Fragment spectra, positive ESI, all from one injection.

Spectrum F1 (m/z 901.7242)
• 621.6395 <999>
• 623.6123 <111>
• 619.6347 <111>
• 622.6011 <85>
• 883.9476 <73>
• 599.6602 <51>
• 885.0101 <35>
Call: Ion formula C57H98NaO6+; adduct and structure open. A better scan would help confirm this. Observed at 1613 s.

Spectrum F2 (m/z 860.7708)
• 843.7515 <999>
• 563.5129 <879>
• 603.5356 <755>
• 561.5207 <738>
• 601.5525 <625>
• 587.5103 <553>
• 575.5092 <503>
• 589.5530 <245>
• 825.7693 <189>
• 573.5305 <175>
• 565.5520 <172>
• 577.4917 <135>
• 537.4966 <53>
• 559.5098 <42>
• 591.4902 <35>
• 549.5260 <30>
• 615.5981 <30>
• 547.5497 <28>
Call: Ion formula C54H102NO6+; adduct and structure open. Observed at 1658 s.

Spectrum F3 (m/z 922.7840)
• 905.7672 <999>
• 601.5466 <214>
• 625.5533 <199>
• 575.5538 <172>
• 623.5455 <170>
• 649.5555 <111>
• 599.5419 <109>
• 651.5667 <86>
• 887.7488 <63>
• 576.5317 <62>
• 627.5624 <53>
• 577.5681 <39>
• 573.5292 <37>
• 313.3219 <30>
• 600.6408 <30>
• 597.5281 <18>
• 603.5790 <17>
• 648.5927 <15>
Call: Ion formula probably C59H104NO6+. Observed at 1626 s.

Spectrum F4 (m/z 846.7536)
• 549.5367 <999>
• 829.7793 <904>
• 601.5556 <721> (C40H73O3+)
• 573.5636 <720> (C39H73O2+)
• 547.5439 <560> (C37H71O2+)
• 575.5396 <502> (C38H71O3+)
• 811.7865 <133>
• 577.5123 <61>
• 603.5757 <47>
• 548.9186 <31>
• 550.2326 <26>
• 551.5170 <22>
• 263.2282 <15>
• 313.3183 <11>
• 285.3077 <11>
• 591.5976 <11>
Call: Ion formula C53H100NO6+; adduct and structure open. Likely class: Glycerolipids. A better scan would help confirm this. Observed at 1638 s.

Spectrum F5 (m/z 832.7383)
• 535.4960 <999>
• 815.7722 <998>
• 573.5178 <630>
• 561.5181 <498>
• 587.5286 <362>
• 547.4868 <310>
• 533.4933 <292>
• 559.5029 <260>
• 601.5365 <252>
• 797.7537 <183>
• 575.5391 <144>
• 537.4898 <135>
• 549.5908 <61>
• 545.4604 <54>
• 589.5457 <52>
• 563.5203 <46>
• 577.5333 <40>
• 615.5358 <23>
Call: Ion formula probably C52H98NO6+. Much of the strong signal is not assigned to this ion. Observed at 1620 s.

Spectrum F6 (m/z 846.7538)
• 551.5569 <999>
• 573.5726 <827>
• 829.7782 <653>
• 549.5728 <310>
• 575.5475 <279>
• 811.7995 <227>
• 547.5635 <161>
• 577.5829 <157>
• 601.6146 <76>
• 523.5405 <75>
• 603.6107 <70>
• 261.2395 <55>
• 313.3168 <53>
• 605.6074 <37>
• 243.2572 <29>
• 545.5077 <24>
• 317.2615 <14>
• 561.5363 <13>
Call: Ion formula probably C53H100NO6+. Observed at 1649 s.

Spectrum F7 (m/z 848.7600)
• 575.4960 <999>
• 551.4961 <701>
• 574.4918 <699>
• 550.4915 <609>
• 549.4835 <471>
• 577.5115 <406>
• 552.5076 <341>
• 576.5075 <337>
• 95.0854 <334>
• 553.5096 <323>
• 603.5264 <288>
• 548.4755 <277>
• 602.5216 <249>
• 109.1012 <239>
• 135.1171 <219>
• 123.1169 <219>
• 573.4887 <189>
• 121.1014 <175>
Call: Ion formula probably C53H100NO6+. What was isolated is the M+2 isotope of that ion. Observed at 1642 s.

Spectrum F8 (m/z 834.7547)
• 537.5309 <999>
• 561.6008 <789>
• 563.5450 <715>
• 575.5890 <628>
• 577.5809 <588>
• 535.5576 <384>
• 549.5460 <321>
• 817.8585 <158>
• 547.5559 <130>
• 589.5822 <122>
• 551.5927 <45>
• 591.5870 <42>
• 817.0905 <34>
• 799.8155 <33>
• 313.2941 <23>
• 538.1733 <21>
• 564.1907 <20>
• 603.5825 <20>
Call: Ion formula C52H100NO6+; adduct and structure open. A better scan would help confirm this. Observed at 1655 s.

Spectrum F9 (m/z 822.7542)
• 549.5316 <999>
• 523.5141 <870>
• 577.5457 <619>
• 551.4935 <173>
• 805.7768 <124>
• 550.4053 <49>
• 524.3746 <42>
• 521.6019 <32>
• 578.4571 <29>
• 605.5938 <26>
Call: Ion formula probably C51H100NO6+. A better scan would help confirm this. Observed at 1659 s.

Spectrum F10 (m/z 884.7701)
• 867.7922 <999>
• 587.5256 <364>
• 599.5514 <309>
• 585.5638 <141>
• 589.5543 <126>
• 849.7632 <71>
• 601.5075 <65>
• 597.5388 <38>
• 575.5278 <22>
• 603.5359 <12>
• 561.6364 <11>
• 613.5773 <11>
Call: Ion formula probably C56H102NO6+. Much of the strong signal is not assigned to this ion. Observed at 1627 s.

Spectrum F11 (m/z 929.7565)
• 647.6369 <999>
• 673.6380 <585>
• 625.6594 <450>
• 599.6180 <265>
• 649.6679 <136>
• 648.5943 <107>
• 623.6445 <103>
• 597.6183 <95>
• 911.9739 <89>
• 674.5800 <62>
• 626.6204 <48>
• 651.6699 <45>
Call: Ion formula C59H102NaO6+; adduct and structure open. A better scan would help confirm this. Observed at 1655 s.

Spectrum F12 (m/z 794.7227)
• 495.4774 <999> (C32H63O3+)
• 521.4777 <908>
• 577.5558 <522> (C38H73O3+)
• 523.4935 <506>
• 549.5101 <493>
• 777.7557 <156>
• 551.5103 <131>
• 493.5093 <84>
• 605.5620 <53>
• 535.6074 <36>
• 522.1826 <34>
• 537.4910 <32>
• 777.0882 <19>
• 509.4706 <17>
• 550.2757 <12>
• 579.6727 <10>
Call: Ion formula probably C49H96NO6+. Observed at 1637 s.

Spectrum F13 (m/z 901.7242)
• 901.7283 <999> (C57H98NaO6+ (precursor))
• 621.4872 <351>
• 599.5056 <252> (C39H67O4+)
• 622.4908 <123>
• 600.5091 <83>
• 619.4722 <36>
• 623.5025 <35>
• 263.2377 <30> (C18H31O+)
• 601.5192 <28>
• 597.4896 <23> (C39H65O4+)
• 95.0855 <21> (C7H11+)
• 303.2304 <19> (C18H32NaO2+)
• 109.1013 <14>
• 123.1172 <12>
• 624.5050 <10>
• 620.4722 <10>
• 121.1014 <10>
• 602.5234 <9>
Call: Ion formula probably C57H98NaO6+. Observed at 1613 s.

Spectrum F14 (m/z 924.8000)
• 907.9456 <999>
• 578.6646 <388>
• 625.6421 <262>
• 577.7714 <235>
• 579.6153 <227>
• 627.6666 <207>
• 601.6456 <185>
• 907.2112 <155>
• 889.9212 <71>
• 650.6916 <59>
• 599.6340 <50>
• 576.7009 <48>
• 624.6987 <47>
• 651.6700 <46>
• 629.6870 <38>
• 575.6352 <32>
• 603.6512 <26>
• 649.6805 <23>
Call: Ion formula probably C59H106NO6+. Observed at 1645 s.

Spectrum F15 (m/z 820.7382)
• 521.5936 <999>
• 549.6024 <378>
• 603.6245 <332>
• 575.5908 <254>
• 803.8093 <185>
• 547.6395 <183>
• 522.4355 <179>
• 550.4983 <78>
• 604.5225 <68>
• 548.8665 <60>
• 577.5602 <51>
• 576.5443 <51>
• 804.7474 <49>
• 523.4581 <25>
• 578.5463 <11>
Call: Ion formula probably C51H98NO6+. Observed at 1628 s.

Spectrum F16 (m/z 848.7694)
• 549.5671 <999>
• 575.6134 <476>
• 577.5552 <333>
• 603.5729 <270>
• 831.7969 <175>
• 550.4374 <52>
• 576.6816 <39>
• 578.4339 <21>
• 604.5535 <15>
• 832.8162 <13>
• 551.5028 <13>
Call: Ion formula probably C53H102NO6+. Observed at 1659 s.

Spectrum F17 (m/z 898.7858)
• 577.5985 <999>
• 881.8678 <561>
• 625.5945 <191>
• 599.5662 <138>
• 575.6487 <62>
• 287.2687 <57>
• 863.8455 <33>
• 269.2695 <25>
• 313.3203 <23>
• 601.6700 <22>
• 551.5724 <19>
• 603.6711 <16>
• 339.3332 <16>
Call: Ion formula probably C57H104NO6+. Observed at 1657 s.

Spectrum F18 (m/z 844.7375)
• 827.7230 <999>
• 549.4877 <448> (C35H65O4+)
• 571.5111 <296> (C38H67O3+)
• 573.5098 <199> (C34H69O6+)
• 547.4982 <197> (C35H65NO3+•)
• 551.5183 <188> (C39H67O+)
• 603.5464 <168>
• 575.5320 <167>
• 545.4821 <144> (C35H63NO3+•)
• 523.4854 <131>
• 809.7211 <121>
• 601.5425 <106> (C36H73O6+)
• 599.5432 <97>
• 521.4957 <90>
• 577.5692 <79> (C42H73+)
• 313.2863 <29>
• 261.2323 <23>
• 243.2599 <15>
Call: Ion formula probably C53H98NO6+. Likely class: Glycerolipids. Observed at 1622 s.

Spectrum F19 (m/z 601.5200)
• 601.5189 <999> (C39H69O4+ (precursor))
• 95.0854 <402> (C7H11+)
• 109.1013 <274> (C8H13+)
• 121.1013 <216> (C9H13+)
• 135.1171 <200> (C10H15+)
• 263.2375 <169> (C18H31O+)
• 123.1170 <160> (C9H15+)
• 265.2532 <138> (C18H33O+)
• 97.1011 <120> (C7H13+)
• 149.1327 <115> (C11H17+)
• 107.0856 <103> (C8H11+)
• 93.0698 <100> (C7H9+)
• 137.1328 <85> (C10H17+)
• 163.1484 <78> (C12H19+)
• 247.2427 <65> (C18H31+)
• 133.1015 <65> (C10H13+)
• 161.1327 <65> (C12H17+)
• 111.1169 <65> (C8H15+)
Call: Likely formula C39H70O5 ([M+H-H2O]+, ion C39H69O4+). Observed at 1640 s.

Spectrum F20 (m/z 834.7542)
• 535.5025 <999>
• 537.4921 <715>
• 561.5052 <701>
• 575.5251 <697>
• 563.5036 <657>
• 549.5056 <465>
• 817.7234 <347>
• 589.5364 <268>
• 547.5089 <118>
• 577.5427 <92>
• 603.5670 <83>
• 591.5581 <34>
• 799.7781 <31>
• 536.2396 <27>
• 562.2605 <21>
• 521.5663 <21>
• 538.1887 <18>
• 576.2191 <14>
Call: Ion formula C52H100NO6+; adduct and structure open. Observed at 1646 s.

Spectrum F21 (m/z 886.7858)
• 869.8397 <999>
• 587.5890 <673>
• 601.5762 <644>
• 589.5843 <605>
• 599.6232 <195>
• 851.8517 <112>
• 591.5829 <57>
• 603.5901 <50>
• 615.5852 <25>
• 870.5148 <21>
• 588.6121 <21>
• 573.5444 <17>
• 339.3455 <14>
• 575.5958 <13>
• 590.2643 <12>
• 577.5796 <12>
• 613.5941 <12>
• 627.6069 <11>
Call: Ion formula C56H104NO6+; adduct and structure open. A better scan would help confirm this. Observed at 1650 s.

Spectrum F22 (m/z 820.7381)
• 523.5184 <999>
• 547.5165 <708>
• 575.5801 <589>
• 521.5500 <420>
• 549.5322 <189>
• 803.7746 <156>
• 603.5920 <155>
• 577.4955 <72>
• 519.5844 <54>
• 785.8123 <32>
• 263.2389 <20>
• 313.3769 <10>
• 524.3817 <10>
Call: Ion formula C51H98NO6+; adduct and structure open. A better scan would help confirm this. Observed at 1636 s.

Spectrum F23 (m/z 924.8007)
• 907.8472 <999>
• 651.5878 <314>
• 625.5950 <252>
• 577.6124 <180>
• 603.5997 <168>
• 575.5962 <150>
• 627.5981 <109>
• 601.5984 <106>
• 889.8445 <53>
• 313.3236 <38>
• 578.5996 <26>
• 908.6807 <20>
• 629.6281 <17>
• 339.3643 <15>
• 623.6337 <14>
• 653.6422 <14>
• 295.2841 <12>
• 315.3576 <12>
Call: Ion formula probably C59H106NO6+. Observed at 1653 s.

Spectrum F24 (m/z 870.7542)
• 853.7562 <999> (C55H99NO5+•)
• 575.5089 <392>
• 597.4987 <291>
• 573.5010 <153>
• 577.5102 <148>
• 549.4889 <141> (C35H65O4+)
• 835.7377 <82>
• 571.4984 <69>
• 599.5070 <51>
• 601.5087 <28>
• 313.2736 <21>
• 625.5627 <19>
• 261.1904 <19>
• 547.4567 <18>
• 523.4624 <13>
• 243.2994 <12>
• 603.5461 <11>
• 259.1888 <11>
Call: Ion formula probably C55H100NO6+. Observed at 1623 s.

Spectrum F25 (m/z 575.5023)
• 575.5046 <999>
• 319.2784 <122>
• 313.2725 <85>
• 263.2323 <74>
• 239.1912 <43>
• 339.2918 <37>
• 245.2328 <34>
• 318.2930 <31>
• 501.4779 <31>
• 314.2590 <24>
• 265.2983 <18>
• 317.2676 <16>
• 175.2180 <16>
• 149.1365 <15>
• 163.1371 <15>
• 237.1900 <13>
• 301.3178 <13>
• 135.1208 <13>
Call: Ion formula probably C37H67O4+. Observed at 1647 s.

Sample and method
Mass spectrometer: LTQ Velos ETD
Study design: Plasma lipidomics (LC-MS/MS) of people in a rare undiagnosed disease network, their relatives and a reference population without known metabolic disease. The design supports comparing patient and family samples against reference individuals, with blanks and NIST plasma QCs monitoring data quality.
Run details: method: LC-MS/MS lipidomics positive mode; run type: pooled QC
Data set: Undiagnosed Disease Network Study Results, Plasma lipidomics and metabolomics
